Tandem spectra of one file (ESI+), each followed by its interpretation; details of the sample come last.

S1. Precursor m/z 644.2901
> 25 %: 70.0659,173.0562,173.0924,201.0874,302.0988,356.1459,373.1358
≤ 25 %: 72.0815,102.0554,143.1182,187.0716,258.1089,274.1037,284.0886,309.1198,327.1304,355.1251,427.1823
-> By mass alone: 173.0924 C7H13N2O3+, 173.0562 C6H9N2O4+, 102.0554 C4H8NO2+, 72.0815 C4H10N+, 70.0659 C4H8N+. Possible markers: 70.0659 (proline immonium). Observed at 481 s.

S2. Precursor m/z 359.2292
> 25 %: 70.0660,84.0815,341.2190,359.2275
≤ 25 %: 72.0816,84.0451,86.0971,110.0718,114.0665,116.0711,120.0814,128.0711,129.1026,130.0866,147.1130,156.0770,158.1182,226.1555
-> Ion formula probably C16H31N4O5+. This spectrum alone may not be enough to confirm it. (p = 0.57). Observed at 490 s.
Peak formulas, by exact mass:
  359.2275: precursor
  341.2190: C16H29N4O4+ (H2O lost)
  226.1555: C11H20N3O2+
  158.1182: C8H16NO2+
  156.0770: C6H10N3O2+
  147.1130: C6H15N2O2+
  130.0866: C6H12NO2+
  129.1026: C6H13N2O+
  128.0711: C6H10NO2+
  120.0814: C8H10N+
  116.0711: C5H10NO2+
  114.0665: C4H8N3O+
  110.0718: C5H8N3+
  86.0971: C5H12N+
  84.0815: C5H10N+
  84.0451: C4H6NO+
  72.0816: C4H10N+
  70.0660: C4H8N+

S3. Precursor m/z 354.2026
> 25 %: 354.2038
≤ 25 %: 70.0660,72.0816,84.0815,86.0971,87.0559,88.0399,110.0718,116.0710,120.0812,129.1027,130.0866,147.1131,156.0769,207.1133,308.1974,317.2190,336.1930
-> Ion formula C17H28N3O5+; adduct and structure open. This scan alone may not settle the call. (p = 0.94). Observed at 493 s.
Peak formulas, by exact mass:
  354.2038: precursor
  336.1930: C17H26N3O4+ (H2O lost)
  308.1974: C16H26N3O3+ (CH2O2 lost)
  207.1133: C11H15N2O2+
  156.0769: C6H10N3O2+
  147.1131: C6H15N2O2+
  130.0866: C6H12NO2+
  129.1027: C6H13N2O+
  120.0812: C8H10N+
  116.0710: C5H10NO2+
  110.0718: C5H8N3+
  88.0399: C3H6NO2+
  87.0559: C3H7N2O+
  86.0971: C5H12N+
  84.0815: C5H10N+
  72.0816: C4H10N+
  70.0660: C4H8N+

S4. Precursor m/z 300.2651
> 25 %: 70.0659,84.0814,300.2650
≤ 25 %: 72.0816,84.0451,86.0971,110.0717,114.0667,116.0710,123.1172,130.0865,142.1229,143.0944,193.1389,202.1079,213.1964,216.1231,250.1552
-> By mass alone: 123.1172 C9H15+, 116.0710 C5H10NO2+, 114.0667 C4H8N3O+, 86.0971 C5H12N+, 84.0814 C5H10N+, 84.0451 C4H6NO+, 72.0816 C4H10N+, 70.0659 C4H8N+. Possible markers: 86.0971 (leucine or isoleucine immonium), 84.0814 (lysine or pipecolate immonium), 84.0451 (glutamate or glutamine fragment). Candidate ion formulas, none certain: C16H34N3O2+ (83% of fragment height). Observed at 497 s.

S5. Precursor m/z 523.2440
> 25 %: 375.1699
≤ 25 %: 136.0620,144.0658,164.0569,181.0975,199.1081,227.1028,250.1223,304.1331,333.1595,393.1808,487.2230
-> Losses from the precursor: 2 H2O to 487.2230. Candidate ion formulas, none certain: C29H35N2O7+ (92% of fragment height). Top candidate: [M+H]+ of C29H34N2O7. Assuming C29H35N2O7+: main product ions: 487.2230 C29H31N2O5+, 393.1808 C23H25N2O4+, 333.1595 C21H21N2O2+, 304.1331 C20H18NO2+, 227.1028 C10H15N2O4+, 199.1081 C9H15N2O3+, 181.0975 C9H13N2O2+, 164.0569 C5H10NO5+, 144.0658 C6H10NO3+, 136.0620 C4H10NO4+. Observed at 507 s.

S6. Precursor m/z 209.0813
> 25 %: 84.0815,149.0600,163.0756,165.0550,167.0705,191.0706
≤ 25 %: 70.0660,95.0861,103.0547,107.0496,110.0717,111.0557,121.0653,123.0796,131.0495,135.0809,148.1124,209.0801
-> Losses from the precursor: H2O to 191.0706, C2H2O to 167.0705, CH2O2 to 163.0756, C2H4O2 to 149.0600. By mass alone: 121.0653 C8H9O+, 107.0496 C7H7O+, 103.0547 C8H7+, 95.0861 C7H11+, 70.0660 C4H8N+. Observed at 515 s.

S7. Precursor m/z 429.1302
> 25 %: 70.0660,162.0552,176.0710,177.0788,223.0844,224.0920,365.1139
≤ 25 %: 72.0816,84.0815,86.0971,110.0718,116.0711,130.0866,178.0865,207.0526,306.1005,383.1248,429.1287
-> Losses from the precursor: CH2O2 + H2O to 365.1139. Candidate ion formulas, none certain: C21H21N2O8+ (89% of fragment height). Top candidate: [M+H]+ of C21H20N2O8. Assuming C21H21N2O8+: main product ions: 383.1248 C20H19N2O6+, 365.1139 C20H17N2O5+, 224.0920 C11H14NO4+, 178.0865 C10H12NO2+, 176.0710 C10H10NO2+, 162.0552 C9H8NO2+, 130.0866 C6H12NO2+, 116.0711 C5H10NO2+, 86.0971 C5H12N+, 84.0815 C5H10N+, 72.0816 C4H10N+, 70.0660 C4H8N+. Observed at 523 s.

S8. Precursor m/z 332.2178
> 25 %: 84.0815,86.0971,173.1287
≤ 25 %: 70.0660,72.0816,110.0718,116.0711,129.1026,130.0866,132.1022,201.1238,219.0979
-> Ion C15H30N3O5+, likely [M+H]+ of C15H29N3O5; structure open. (p = 0.79). Observed at 537 s.
Peak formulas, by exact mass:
  219.0979: C8H15N2O5+
  201.1238: C9H17N2O3+
  173.1287: C8H17N2O2+
  132.1022: C6H14NO2+
  130.0866: C6H12NO2+
  129.1026: C6H13N2O+
  116.0711: C5H10NO2+
  110.0718: C5H8N3+
  86.0971: C5H12N+
  84.0815: C5H10N+
  72.0816: C4H10N+
  70.0660: C4H8N+

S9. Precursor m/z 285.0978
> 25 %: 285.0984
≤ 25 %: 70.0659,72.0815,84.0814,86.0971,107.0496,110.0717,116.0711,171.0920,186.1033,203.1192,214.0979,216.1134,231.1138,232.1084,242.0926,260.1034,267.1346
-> Losses from the precursor: HNCO to 242.0926. By mass alone: 171.0920 C11H11N2+, 116.0711 C5H10NO2+, 110.0717 C5H8N3+, 107.0496 C7H7O+, 84.0814 C5H10N+, 72.0815 C4H10N+, 70.0659 C4H8N+. Possible markers: 110.0717 (histidine immonium), 84.0814 (lysine or pipecolate immonium), 70.0659 (proline immonium). Observed at 540 s.

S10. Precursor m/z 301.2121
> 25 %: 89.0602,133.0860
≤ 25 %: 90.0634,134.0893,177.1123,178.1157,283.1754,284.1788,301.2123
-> Ion C15H29N2O4+, likely [M+H]+ of C15H28N2O4; structure open. (p = 0.80). Observed at 542 s.

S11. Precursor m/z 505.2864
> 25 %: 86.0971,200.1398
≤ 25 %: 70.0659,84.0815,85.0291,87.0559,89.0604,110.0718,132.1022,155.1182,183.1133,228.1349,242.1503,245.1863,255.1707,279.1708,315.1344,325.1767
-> By mass alone: 110.0718 C5H8N3+, 89.0604 C4H9O2+, 87.0559 C3H7N2O+, 86.0971 C5H12N+, 85.0291 C4H5O2+, 84.0815 C5H10N+, 70.0659 C4H8N+. Possible markers: 86.0971 (leucine or isoleucine immonium). Candidate ion formulas, none certain: C22H41N4O9+ (95% of fragment height). Observed at 544 s.

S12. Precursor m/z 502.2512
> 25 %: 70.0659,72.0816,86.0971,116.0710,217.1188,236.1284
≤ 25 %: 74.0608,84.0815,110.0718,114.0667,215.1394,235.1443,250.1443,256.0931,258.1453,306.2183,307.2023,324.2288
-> Ion C21H36N5O9+, likely [M+H]+ of C21H35N5O9; structure open. Class: Polypeptides. This scan alone may not settle the call. (p = 0.93). Observed at 549 s.
Peak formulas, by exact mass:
  324.2288: C17H30N3O3+
  307.2023: C17H27N2O3+
  306.2183: C17H28N3O2+
  258.1453: C11H20N3O4+
  256.0931: C10H14N3O5+
  250.1443: C14H20NO3+
  236.1284: C13H18NO3+
  235.1443: C13H19N2O2+
  217.1188: C9H17N2O4+
  215.1394: C10H19N2O3+
  116.0710: C5H10NO2+
  114.0667: C4H8N3O+
  110.0718: C5H8N3+
  86.0971: C5H12N+
  84.0815: C5H10N+
  74.0608: C3H8NO+
  72.0816: C4H10N+
  70.0659: C4H8N+

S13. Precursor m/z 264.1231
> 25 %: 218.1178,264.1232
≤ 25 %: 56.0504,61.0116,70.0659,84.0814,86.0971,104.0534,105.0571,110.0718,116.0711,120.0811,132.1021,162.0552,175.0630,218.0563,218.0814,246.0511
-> Ion C14H18NO4+, likely [M+H]+ of C14H17NO4; structure open. Class: Carboxylic acids and derivatives. (p = 0.77). Observed at 554 s.
Peak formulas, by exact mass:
  264.1232: precursor
  218.1178: C13H16NO2+ (CH2O2 lost)
  218.0814: C12H12NO3+ (C2H6O lost)
  162.0552: C9H8NO2+
  132.1021: C6H14NO2+
  120.0811: C8H10N+
  116.0711: C5H10NO2+
  86.0971: C5H12N+
  84.0814: C5H10N+
  70.0659: C4H8N+
  56.0504: C3H6N+

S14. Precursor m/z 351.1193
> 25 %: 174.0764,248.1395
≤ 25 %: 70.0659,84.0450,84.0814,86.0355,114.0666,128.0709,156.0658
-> By mass alone: 114.0666 C4H8N3O+, 84.0814 C5H10N+, 84.0450 C4H6NO+. Observed at 555 s.

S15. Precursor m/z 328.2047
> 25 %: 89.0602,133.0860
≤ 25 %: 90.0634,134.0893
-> [M+H]+ of C14H30O8: heptaethylene glycol, OCCOCCOCCOCCOCCOCCOCCO. Class: Organooxygen compounds. The selected precursor is its M+1 isotope peak. (p = 0.90). Observed at 556 s.

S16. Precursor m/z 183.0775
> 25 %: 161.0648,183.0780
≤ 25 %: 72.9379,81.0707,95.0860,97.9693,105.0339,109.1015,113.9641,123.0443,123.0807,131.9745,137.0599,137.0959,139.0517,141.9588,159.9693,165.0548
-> Ion formula probably C6H16O4P+. This spectrum alone may not be enough to confirm it. Observed at 557 s.

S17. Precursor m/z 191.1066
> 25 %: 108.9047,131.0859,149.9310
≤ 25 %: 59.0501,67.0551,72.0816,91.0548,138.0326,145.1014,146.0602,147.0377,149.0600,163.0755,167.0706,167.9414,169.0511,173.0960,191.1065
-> Ion formula C12H15O2+; adduct and structure open. This scan alone may not settle the call. Much of the strong signal is not assigned to this ion. Observed at 559 s.

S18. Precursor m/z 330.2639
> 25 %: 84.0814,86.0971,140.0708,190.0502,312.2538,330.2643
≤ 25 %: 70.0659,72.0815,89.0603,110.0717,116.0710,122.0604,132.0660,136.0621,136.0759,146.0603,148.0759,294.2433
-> Ion formula C18H36NO4+; adduct and structure open. (p = 0.99). Observed at 560 s.
Peak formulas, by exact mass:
  330.2643: precursor
  312.2538: C18H34NO3+ (H2O lost)
  294.2433: C18H32NO2+ (2 H2O lost)
  148.0759: C9H10NO+
  140.0708: C7H10NO2+
  136.0759: C8H10NO+
  132.0660: C5H10NO3+
  122.0604: C7H8NO+
  116.0710: C5H10NO2+
  86.0971: C5H12N+
  84.0814: C5H10N+
  72.0815: C4H10N+
  70.0659: C4H8N+

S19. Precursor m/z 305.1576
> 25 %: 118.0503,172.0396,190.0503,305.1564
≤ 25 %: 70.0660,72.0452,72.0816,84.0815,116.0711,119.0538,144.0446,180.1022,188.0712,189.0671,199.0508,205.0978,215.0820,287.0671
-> By mass alone: 118.0503 C4H8NO3+, 116.0711 C5H10NO2+, 84.0815 C5H10N+, 72.0816 C4H10N+, 72.0452 C3H6NO+, 70.0660 C4H8N+. Possible markers: 70.0660 (proline immonium). Observed at 563 s.

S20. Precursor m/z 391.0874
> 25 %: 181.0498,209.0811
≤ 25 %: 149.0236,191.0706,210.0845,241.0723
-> Ion C15H19O12+, likely [M+H]+ of C15H18O12; structure open. (p = 0.83). Observed at 563 s.
Peak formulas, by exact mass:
  241.0723: C11H13O6+
  209.0811: C11H13O4+
  191.0706: C11H11O3+
  181.0498: C9H9O4+
  149.0236: C8H5O3+
Candidates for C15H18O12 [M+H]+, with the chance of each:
  16% COc1cc(C(=O)OC(C(=O)O)C(O)C(O)C(O)C(=O)O)cc(OC)c1O (in silico)
  4% COc1cc(C(=O)O)cc(OC)c1OC(=O)C(O)C(O)C(O)C(O)C(=O)O (in silico)
  3% COC(=O)C(O)C(O)C(O)C(OC(=O)c1c(C)cc(O)c(O)c1O)C(=O)O
  77% other

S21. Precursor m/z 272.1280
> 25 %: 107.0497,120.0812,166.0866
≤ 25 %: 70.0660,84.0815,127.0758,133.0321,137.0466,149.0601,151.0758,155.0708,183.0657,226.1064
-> [M+H]+ of C16H17NO3; a weak lead is 2-[(2-hydroxyphenyl)methylamino]-3-phenylpropanoic acid, O=C(O)C(Cc1ccccc1)NCc1ccccc1O or something close to it. Class: Carboxylic acids and derivatives. (p = 0.57). Observed at 569 s.
Peak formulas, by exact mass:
  166.0866: C9H12NO2+
  155.0708: C8H11O3+
  151.0758: C9H11O2+
  149.0601: C9H9O2+
  127.0758: C7H11O2+
  120.0812: C8H10N+
  107.0497: C7H7O+
  84.0815: C5H10N+
  70.0660: C4H8N+
Candidates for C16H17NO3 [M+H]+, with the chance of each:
  13% 2-[(2-hydroxyphenyl)methylamino]-3-phenylpropanoic acid, O=C(O)C(Cc1ccccc1)NCc1ccccc1O
  3% 2-[(4-hydroxyphenyl)methylamino]-3-phenylpropanoic acid, O=C(O)C(Cc1ccccc1)NCc1ccc(O)cc1
  84% other

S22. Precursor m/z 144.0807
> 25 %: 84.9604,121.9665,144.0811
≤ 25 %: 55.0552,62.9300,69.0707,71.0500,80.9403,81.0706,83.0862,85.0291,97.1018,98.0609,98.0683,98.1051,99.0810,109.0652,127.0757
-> Ion formula probably C10H10N+. Observed at 570 s.

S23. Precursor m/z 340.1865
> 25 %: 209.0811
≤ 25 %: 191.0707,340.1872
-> Ion formula probably C16H26N3O5+. (p = 0.61). Observed at 575 s.
Peak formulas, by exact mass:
  340.1872: precursor
  209.0811: C11H13O4+
  191.0707: C11H11O3+

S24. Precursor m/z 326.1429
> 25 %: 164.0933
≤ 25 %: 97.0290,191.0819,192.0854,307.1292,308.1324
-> [M+H]+ of C15H20N2O6, probably Quinoxalinedione + 2Methyl +, Cc1cc2[nH]c(=O)c(=O)n(CC(O)C(O)C(O)CO)c2cc1C. Class: Diazanaphthalenes. The selected precursor is its M+1 isotope peak. (p = 0.75). Observed at 578 s.

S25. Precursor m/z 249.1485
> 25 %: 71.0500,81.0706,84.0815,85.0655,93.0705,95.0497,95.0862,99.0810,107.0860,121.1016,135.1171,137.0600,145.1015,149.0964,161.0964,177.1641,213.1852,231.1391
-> Losses from the precursor: H2O to 231.1391. By mass alone: 145.1015 C11H13+, 135.1171 C10H15+, 121.1016 C9H13+, 107.0860 C8H11+, 99.0810 C6H11O+, 95.0862 C7H11+, 95.0497 C6H7O+, 93.0705 C7H9+, 85.0655 C5H9O+, 84.0815 C5H10N+, 81.0706 C6H9+, 71.0500 C4H7O+. Possible markers: 84.0815 (lysine or pipecolate immonium). Observed at 579 s.

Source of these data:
Source: Mus musculus
Mass spectrometer: Q-Exactive
Study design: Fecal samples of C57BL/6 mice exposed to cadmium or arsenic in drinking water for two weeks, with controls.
Sample metadata: time: 2 weeks exposure; method: nanoLC Q-Exactive positive DDA; material: feces; strain: C57BL/6; medium: drinking water
Study: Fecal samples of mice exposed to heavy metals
